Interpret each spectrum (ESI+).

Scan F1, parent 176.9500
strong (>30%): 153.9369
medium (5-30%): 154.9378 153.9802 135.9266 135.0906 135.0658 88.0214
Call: Reads as inorganic or metal-containing ion. A better scan would help confirm this. Confidence 0.78. Retention time: 499 s.

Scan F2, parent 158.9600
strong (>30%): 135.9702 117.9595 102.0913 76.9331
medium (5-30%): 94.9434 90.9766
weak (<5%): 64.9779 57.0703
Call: Reads as inorganic or metal-containing ion. Confidence 0.80. Retention time: 497 s.

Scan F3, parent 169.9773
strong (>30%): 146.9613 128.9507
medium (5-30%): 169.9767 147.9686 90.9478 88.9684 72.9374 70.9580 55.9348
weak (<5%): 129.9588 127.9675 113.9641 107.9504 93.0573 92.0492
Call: Reads as inorganic or metal-containing ion. Confidence 0.80. Retention time: 519 s.

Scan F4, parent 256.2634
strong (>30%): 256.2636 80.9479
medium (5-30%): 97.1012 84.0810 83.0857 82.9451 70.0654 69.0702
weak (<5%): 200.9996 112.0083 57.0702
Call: Ion formula C16H34NO+; adduct and structure open. Confidence 0.95. Retention time: 511 s.
Assigned peaks: m/z 57.0702 C4H9+; m/z 69.0702 C5H9+; m/z 70.0654 C4H8N+; m/z 83.0857 C6H11+; m/z 84.0810 C5H10N+; m/z 97.1012 C7H13+; m/z 256.2636 precursor

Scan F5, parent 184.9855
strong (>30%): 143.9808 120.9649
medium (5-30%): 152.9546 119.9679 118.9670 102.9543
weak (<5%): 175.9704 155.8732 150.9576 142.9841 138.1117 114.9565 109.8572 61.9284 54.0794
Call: Reads as inorganic or metal-containing ion. Confidence 0.80. Retention time: 513 s.

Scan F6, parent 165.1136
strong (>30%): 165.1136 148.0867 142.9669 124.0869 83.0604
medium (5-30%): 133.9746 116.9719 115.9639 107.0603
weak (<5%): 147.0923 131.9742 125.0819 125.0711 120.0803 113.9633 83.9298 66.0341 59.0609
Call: Tentative composition C8H13N4+. Confidence 0.80. Retention time: 490 s.
Assigned peaks: m/z 59.0609 C2H7N2+; m/z 83.0604 C4H7N2+ (loss of C4H6N2); m/z 107.0603 C6H7N2+ (loss of C2H6N2); m/z 124.0869 C6H10N3+ (loss of C2H3N); m/z 148.0867 C8H10N3+ (loss of NH3); m/z 165.1136 precursor

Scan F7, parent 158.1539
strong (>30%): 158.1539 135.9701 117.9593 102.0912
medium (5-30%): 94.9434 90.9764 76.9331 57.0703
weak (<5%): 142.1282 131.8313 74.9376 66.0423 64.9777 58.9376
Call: C9H20NO+; most likely C9H19NO as [M+H]+. No structure assigned. Retention time: 508 s.

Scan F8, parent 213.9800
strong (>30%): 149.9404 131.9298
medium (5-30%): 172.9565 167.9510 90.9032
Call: Reads as inorganic or metal-containing ion. Confidence 0.80. Retention time: 504 s.

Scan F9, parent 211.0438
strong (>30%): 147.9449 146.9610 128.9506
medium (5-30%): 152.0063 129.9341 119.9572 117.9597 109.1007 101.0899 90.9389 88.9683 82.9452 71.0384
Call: Reads as inorganic or metal-containing ion. Confidence 0.80. Retention time: 497 s.

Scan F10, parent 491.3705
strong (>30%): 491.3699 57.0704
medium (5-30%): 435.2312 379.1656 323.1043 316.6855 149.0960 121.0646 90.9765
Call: Fragments with one fitting formula: 149.0960 C10H13O+, 57.0704 C4H9+. No confident formula. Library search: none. Retention time: 494 s.

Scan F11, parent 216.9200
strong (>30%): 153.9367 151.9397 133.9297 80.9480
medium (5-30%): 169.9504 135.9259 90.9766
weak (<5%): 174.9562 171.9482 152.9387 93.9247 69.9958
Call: Reads as inorganic or metal-containing ion. Confidence 0.80. Retention time: 518 s.

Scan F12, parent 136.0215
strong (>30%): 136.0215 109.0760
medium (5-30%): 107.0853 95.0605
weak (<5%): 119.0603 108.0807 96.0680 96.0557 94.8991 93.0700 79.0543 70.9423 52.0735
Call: No confident formula. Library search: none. Retention time: 511 s.

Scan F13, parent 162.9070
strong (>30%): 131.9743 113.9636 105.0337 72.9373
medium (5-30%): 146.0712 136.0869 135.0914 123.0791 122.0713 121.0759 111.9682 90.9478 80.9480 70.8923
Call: Reads as inorganic or metal-containing ion. Confidence 0.80. Retention time: 515 s.

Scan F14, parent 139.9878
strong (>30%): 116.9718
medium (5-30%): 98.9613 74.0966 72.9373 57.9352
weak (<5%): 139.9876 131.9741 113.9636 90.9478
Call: Probably not a sample metabolite as such: nickel adduct ion, NiC4H6N2+. Confidence 0.60. Retention time: 502 s.

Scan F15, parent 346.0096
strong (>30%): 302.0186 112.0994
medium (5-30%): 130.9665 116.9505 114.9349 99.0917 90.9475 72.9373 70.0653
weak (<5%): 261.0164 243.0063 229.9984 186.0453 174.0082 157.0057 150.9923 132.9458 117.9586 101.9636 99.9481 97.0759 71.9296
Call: Probably not a sample metabolite as such: iron adduct ion, FeC10H14N2O8+. Confidence 0.67. Retention time: 491 s.

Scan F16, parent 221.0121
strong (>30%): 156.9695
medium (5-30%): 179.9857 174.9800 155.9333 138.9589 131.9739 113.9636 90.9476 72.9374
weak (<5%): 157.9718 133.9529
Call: Reads as inorganic or metal-containing ion. Confidence 0.80. Retention time: 512 s.

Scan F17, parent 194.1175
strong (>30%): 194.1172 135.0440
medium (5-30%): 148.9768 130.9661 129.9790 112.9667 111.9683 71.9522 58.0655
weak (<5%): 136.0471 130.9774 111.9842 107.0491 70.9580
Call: [M]+ of C11H16NO2; best candidate, uncertain: (4-carboxyphenyl)methyl-trimethylazanium, C[N+](C)(C)Cc1ccc(C(=O)O)cc1. Confidence 0.53. Retention time: 494 s.
Assigned peaks: m/z 58.0655 C3H8N+; m/z 107.0491 C7H7O+ (loss of C4H9NO); m/z 135.0440 C8H7O2+ (loss of C3H9N); m/z 194.1172 precursor
Structure candidates for C11H16NO2 [M]+, most likely first: (4-carboxyphenyl)methyl-trimethylazanium, C[N+](C)(C)Cc1ccc(C(=O)O)cc1: 53%; not listed: 47%

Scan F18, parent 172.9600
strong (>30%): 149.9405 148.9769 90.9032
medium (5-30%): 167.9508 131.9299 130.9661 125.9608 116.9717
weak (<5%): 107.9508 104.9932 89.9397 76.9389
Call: Reads as inorganic or metal-containing ion. Confidence 0.80. Retention time: 503 s.

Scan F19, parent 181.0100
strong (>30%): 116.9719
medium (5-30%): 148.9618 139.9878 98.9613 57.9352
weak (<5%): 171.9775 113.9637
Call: Reads as inorganic or metal-containing ion. Confidence 0.80. Retention time: 510 s.

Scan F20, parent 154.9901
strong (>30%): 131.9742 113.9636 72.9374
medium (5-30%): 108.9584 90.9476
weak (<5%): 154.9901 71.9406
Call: Reads as inorganic or metal-containing ion. Confidence 0.80. Retention time: 496 s.

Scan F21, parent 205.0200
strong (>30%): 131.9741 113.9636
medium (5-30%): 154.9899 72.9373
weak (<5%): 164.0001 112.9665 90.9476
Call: Reads as inorganic or metal-containing ion. Confidence 0.80. Retention time: 495 s.

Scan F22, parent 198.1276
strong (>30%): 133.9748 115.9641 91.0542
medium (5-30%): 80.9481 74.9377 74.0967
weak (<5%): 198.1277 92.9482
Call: Ion formula C14H16N+; adduct and structure open. Some main peaks are unassigned, so the spectrum may be mixed. Retention time: 508 s.

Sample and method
Organism: Homo sapiens
Acquired on: Q Exactive
Material: blood plasma
Extract: methanol-water (4:1)
Clinical group: sleep deprivation
Method: C18 positive mode Q Exactive
Sampling clock time: 5:20
Time: Visit2
Data set: ONR Primary - Human-Plasma
